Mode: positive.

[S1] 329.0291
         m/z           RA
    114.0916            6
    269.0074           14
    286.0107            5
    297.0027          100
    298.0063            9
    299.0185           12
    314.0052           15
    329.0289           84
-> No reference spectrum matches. No formula scored well. By mass alone: 114.0916 C6H12NO+. Observed at 2.5 min.

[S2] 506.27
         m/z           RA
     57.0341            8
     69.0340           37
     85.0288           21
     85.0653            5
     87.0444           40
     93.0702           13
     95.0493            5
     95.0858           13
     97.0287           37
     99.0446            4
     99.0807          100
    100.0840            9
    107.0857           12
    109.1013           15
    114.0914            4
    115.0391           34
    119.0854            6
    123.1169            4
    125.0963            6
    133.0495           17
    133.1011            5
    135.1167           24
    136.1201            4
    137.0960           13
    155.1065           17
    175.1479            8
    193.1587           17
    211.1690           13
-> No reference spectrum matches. No formula scored well. By mass alone: 155.1065 C9H15O2+, 137.0960 C9H13O+, 133.0495 C5H9O4+, 125.0963 C8H13O+, 119.0854 C9H11+, 115.0391 C5H7O3+, 109.1013 C8H13+, 107.0857 C8H11+, 99.0807 C6H11O+, 97.0287 C5H5O2+, 95.0858 C7H11+, 93.0702 C7H9+, 87.0444 C4H7O2+, 85.0288 C4H5O2+, 69.0340 C4H5O+. Observed at 2.6 min.

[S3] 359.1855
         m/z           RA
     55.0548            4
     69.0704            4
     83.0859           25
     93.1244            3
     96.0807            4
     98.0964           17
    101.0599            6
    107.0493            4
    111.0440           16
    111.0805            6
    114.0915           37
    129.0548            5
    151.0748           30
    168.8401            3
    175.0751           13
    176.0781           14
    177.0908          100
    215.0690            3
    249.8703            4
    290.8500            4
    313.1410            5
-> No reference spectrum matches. No formula scored well. By mass alone: 114.0915 C6H12NO+, 111.0805 C7H11O+, 111.0440 C6H7O2+, 101.0599 C5H9O2+, 98.0964 C6H12N+, 83.0859 C6H11+. Observed at 2.7 min.

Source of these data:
Source: Euphorbiaceae
Instrument: Q-Exactive Plus
Preparation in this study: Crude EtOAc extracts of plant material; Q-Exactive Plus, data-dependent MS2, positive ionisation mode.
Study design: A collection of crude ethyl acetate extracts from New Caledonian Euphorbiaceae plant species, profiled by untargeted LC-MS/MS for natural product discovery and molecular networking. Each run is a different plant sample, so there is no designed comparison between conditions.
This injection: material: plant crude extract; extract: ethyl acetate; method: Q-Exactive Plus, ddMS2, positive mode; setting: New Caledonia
Project: New Caledonian Euphorbiaceae part1
Accession: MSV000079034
